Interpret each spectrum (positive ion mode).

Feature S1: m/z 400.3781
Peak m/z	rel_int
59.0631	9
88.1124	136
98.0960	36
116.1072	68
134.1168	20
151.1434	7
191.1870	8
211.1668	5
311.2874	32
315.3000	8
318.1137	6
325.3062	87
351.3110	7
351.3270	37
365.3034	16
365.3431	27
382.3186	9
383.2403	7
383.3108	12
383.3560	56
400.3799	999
Likely formula C24H49NO3 ([M+H]+, ion C24H50NO3+). Class: Fatty Acyls. A better scan would help confirm this. (p = 0.90). tR 266 s.
Peak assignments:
- 400.3799 C24H50NO3+ (precursor)
- 365.3431 C24H45O2+ loss of H2O + NH3
- 351.3270 C23H43O2+ loss of CH7NO
- 134.1168 C6H16NO2+
- 116.1072 C6H14NO+
- 98.0960 C6H12N+
- 88.1124 C5H14N+
Possible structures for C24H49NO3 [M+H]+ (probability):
- N,N-bis(2-hydroxypropyl)octadecanamide, CCCCCCCCCCCCCCCCCC(=O)N(CC(C)O)CC(C)O: 0.06
- N,N-bis(3-hydroxypropyl)octadecanamide, CCCCCCCCCCCCCCCCCC(=O)N(CCCO)CCCO: 0.04
- not listed: 0.90

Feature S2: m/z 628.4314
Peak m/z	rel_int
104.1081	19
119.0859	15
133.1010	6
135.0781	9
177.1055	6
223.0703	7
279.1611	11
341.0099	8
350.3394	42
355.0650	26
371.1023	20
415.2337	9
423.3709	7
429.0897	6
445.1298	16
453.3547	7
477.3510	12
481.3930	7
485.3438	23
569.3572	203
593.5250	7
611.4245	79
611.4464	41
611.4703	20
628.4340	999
Probably LPC 24:1, C32H64NO7P, as [M+Na]+. (p = 0.75). tR 268 s.
Peak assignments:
- 628.4340 C32H64NNaO7P+ (precursor)
- 569.3572 C29H55NaO7P+ loss of C3H9N
- 135.0781 C7H12NaO+
- 119.0859 C9H11+

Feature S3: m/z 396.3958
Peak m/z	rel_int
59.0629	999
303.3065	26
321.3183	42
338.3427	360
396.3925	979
Ion formula probably C24H50N3O+. Another ion of the same compound would help confirm this. tR 275 s.

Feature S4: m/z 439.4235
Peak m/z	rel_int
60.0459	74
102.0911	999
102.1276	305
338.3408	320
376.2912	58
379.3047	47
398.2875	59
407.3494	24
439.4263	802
Low-mass fragments fit 102.1276 C6H16N+. Tentative formulas, best first: C27H55N2O2+, score 0.11. tR 275 s.

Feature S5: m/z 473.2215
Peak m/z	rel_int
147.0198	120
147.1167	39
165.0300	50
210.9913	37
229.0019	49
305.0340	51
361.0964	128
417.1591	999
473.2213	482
Mass differences fit C4H8 to 417.1591. Tentative formulas, best first: C23H39O6P2+, score 0.30. tR 275 s.

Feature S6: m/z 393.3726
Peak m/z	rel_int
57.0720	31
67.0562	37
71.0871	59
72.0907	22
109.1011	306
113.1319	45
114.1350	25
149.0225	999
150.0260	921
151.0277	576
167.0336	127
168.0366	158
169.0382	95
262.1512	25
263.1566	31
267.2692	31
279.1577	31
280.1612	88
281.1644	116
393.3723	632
Ion formula probably C26H49O2+. Another ion of the same compound would help confirm this. Some main peaks are unassigned, so the spectrum may be mixed. tR 277 s.

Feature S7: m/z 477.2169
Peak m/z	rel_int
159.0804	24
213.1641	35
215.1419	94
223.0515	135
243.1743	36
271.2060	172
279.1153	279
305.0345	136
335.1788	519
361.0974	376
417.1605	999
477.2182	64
Tentative formulas, best first: C31H29N2O3+, score 0.09. tR 279 s.

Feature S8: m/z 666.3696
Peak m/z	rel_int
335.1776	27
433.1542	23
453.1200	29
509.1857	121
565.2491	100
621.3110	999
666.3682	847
Mass differences fit C2H7N to 621.3110. Tentative formulas, best first: C31H56NO14+, score 0.37. tR 282 s.

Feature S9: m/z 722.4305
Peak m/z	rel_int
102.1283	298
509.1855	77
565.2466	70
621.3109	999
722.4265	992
Low-mass fragments fit 102.1283 C6H16N+. Tentative formulas, best first: C35H64NO14+, score 0.14. tR 283 s.

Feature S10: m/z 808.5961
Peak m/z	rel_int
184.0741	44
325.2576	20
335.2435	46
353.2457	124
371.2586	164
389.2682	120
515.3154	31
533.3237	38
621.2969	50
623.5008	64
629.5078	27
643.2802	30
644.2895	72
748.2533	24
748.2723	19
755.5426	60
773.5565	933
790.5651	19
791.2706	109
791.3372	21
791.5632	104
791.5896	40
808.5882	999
Ion formula probably C46H82NO10+. A better scan would help confirm this. (p = 0.76). tR 286 s.
Peak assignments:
- 808.5882 C46H82NO10+ (precursor)
- 791.5632 C46H79O10+ loss of NH3
- 773.5565 C46H77O9+ loss of H2O + NH3
- 755.5426 C46H75O8+ loss of 2 H2O + NH3
- 389.2682 C24H37O4+
- 371.2586 C24H35O3+
- 353.2457 C24H33O2+
- 335.2435 C17H35O6+
- 184.0741 C12H10NO+

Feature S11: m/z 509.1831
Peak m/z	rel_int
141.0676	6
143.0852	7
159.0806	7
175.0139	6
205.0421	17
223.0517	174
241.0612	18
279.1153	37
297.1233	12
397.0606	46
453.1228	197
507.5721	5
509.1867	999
Reads as metal adduct ion. (p = 0.66). tR 286 s.

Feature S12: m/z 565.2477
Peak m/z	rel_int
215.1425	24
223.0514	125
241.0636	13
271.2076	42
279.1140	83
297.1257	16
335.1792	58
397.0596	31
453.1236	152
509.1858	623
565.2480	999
Ion formula probably C29H43O7P2+. (p = 0.58). tR 287 s.
Peak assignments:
- 565.2480 C29H43O7P2+ (precursor)
- 509.1858 C25H35O7P2+ loss of C4H8
- 453.1236 C21H27O7P2+ loss of C8H16
- 397.0596 C17H19O7P2+ loss of C12H24
- 335.1792 C26H23+
- 279.1140 C15H20O3P+
- 223.0514 C11H12O3P+

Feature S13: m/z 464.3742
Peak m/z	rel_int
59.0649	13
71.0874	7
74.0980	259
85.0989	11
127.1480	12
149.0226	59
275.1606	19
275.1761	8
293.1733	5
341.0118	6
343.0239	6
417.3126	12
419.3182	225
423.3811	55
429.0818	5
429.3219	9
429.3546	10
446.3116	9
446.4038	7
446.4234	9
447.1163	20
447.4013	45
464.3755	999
Ion formula probably C28H50NO4+. A better scan would help confirm this. tR 296 s.

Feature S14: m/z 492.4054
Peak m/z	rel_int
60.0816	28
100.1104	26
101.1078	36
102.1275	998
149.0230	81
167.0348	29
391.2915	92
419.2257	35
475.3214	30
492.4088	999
Tentative formulas, best first: C30H54NO4+, score 0.69. Top candidate: [M+H]+ of C30H53NO4. Under C30H54NO4+: fragments: 149.0230 C8H5O3+, 102.1275 C6H16N+. tR 297 s.

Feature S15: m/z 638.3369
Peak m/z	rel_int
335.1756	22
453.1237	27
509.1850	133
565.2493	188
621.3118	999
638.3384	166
Ion formula probably C33H54NO7P2+. (p = 0.59). tR 297 s.
Peak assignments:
- 638.3384 C33H54NO7P2+ (precursor)
- 621.3118 C33H51O7P2+ loss of NH3
- 565.2493 C29H43O7P2+ loss of C4H11N
- 509.1850 C25H35O7P2+ loss of C8H19N
Possible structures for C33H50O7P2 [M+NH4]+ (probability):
- CC(C)(C)c1ccc(OP2OCC3(CO2)COP(=O)(Oc2ccc(C(C)(C)C)cc2C(C)(C)C)OC3)c(C(C)(C)C)c1: 0.39
- not listed: 0.61

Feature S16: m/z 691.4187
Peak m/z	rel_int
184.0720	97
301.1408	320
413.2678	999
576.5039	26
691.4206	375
Ion formula probably C40H60NaO8+. A better scan would help confirm this. (p = 0.85). tR 297 s.
Peak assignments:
- 691.4206 C40H60NaO8+ (precursor)
- 301.1408 C16H22NaO4+

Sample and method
Organism: Mus musculus
This injection: treatment: high-fat diet plus streptozotocin; time: 16 weeks of age; strain: C57BL/6; material: sciatic nerve
Title: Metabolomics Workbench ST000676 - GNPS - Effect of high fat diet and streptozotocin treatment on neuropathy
Tags: Metabolomics Workbench, ST000676, MS analysis
Repository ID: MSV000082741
